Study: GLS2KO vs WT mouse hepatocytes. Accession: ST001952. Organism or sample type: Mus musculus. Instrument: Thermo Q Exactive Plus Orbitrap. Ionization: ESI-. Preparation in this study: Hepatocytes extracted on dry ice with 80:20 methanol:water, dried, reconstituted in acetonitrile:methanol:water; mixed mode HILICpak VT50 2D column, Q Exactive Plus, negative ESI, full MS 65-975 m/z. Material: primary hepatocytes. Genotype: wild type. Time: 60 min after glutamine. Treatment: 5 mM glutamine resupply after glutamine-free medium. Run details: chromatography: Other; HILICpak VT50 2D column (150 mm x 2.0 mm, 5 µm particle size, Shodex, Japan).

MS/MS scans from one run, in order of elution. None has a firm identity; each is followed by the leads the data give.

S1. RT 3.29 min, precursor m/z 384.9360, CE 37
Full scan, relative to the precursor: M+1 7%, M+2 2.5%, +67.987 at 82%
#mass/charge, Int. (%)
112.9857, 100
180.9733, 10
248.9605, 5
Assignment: Likely salt cluster ion: C6O6F9Na2-. Estimated probability 0.96.

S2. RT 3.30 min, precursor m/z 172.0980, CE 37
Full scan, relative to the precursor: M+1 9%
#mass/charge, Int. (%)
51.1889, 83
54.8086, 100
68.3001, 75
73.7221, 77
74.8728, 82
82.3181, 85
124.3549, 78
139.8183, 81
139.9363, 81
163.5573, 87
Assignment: The ion is C8H14NO3-. Much of the strong signal is not assigned to this ion.

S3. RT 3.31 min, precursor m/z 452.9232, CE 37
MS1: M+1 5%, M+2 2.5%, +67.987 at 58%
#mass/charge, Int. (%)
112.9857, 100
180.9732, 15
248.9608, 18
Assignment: Reads as inorganic or metal-containing ion. Estimated probability 0.80.

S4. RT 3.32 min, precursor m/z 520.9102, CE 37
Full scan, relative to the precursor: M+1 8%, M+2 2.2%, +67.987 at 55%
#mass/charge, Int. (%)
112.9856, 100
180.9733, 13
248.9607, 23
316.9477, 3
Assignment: Reads as inorganic or metal-containing ion. Estimated probability 0.80.

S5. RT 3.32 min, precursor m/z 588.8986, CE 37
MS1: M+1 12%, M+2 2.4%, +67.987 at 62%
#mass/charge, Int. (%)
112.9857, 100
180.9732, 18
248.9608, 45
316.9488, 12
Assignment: Reads as inorganic or metal-containing ion. Estimated probability 0.80.

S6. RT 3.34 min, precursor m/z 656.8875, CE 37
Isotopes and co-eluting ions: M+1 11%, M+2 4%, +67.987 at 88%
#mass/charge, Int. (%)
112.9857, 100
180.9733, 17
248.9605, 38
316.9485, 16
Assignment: Reads as inorganic or metal-containing ion. Estimated probability 0.80.

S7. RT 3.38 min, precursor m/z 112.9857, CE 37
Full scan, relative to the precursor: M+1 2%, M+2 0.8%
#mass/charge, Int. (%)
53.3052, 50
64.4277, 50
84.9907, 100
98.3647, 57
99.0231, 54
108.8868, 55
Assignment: The ion is C2F3O2-. Possibly formed in the source. Much of the strong signal is not assigned to this ion.

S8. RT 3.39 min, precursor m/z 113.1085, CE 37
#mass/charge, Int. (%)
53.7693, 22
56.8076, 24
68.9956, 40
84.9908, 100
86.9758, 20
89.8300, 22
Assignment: Best ion formula, uncertain: C6H13N2-. This scan alone may not settle the call. Much of the strong signal is not assigned to this ion. The spectrum may be mixed.

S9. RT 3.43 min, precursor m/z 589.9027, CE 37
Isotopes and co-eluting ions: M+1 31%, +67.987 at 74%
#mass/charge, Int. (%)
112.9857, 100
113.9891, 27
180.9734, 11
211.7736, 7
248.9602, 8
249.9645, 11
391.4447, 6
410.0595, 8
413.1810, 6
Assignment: Reads as inorganic or metal-containing ion. Estimated probability 0.80.

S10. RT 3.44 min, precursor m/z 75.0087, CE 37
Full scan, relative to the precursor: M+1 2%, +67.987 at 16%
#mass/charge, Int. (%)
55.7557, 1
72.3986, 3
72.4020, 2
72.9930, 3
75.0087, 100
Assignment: The ion is C2H3O3-. This scan alone may not settle the call.

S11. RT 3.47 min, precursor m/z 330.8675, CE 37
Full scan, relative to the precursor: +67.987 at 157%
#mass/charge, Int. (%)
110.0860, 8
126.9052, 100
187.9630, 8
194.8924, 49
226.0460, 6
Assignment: Reads as inorganic or metal-containing ion. Estimated probability 0.65.

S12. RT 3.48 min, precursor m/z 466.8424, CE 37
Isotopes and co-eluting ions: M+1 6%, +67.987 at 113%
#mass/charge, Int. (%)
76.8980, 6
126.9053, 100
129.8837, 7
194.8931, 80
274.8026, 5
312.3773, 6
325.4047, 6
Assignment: Reads as inorganic or metal-containing ion. Estimated probability 0.65.

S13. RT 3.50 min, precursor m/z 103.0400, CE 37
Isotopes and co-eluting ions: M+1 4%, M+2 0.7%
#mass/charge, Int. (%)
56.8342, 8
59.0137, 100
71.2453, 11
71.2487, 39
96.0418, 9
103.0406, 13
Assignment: The ion is C4H7O3-. This scan alone may not settle the call. Estimated probability 0.98.
Annotated peaks: 103.0406 precursor | 59.0137 C2H3O2- loss of C2H4O

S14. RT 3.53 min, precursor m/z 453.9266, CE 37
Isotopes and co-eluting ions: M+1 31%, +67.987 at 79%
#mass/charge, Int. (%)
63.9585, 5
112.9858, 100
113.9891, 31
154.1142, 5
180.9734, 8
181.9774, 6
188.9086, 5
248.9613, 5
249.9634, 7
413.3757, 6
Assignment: Reads as inorganic or metal-containing ion. Estimated probability 0.80.

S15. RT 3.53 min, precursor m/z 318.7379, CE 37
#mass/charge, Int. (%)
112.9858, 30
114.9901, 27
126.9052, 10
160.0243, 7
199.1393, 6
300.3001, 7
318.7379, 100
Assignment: Reads as inorganic or metal-containing ion. Estimated probability 0.80. The spectrum may be mixed.

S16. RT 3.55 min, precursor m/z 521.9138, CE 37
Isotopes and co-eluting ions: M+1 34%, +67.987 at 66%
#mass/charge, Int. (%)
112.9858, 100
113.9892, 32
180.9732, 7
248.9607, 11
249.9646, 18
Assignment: Reads as inorganic or metal-containing ion. Estimated probability 0.80.

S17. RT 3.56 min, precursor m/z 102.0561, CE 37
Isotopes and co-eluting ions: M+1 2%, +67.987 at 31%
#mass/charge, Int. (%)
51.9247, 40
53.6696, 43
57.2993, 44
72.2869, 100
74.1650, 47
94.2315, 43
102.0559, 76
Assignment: The ion is C4H8NO2-. Possibly formed in the source. Much of the strong signal is not assigned to this ion.

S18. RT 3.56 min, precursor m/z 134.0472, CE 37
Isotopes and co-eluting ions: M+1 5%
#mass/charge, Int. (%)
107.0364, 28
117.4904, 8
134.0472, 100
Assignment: Tentatively Adenine, Nc1nc[nH]c2ncnc1-2 (C5H5N5, [M-H]-). This scan alone may not settle the call. Estimated probability 0.67.
Ranked candidates for C5H5N5 [M-H]-: Adenine, Nc1nc[nH]c2ncnc1-2: 0.67 | 1H-Pyrazolo[3,4-d]pyrimidin-4-amine, Nc1ncnc2[nH]ncc12: 0.05 | none of these: 0.28
Annotated peaks: 134.0472 precursor | 107.0364 C4H3N4- loss of HCN

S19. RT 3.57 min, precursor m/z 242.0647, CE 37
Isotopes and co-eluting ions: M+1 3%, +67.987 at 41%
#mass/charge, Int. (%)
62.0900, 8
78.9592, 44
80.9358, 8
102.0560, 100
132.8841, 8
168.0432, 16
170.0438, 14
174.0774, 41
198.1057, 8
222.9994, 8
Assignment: No annotation.

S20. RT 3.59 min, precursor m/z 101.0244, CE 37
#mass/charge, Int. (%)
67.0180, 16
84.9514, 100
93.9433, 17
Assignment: C4H5O3-; most likely C4H6O3 as [M-H]-. No structure assigned. The spectrum may be mixed.

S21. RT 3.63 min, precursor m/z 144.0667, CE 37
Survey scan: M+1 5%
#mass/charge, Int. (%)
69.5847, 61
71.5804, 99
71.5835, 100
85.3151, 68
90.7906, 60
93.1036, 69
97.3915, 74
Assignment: The ion is C6H10NO3-. This scan alone may not settle the call. Much of the strong signal is not assigned to this ion.

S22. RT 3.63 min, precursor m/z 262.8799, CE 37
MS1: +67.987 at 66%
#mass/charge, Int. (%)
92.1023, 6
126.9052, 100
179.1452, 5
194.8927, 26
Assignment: Reads as inorganic or metal-containing ion. Estimated probability 0.65.
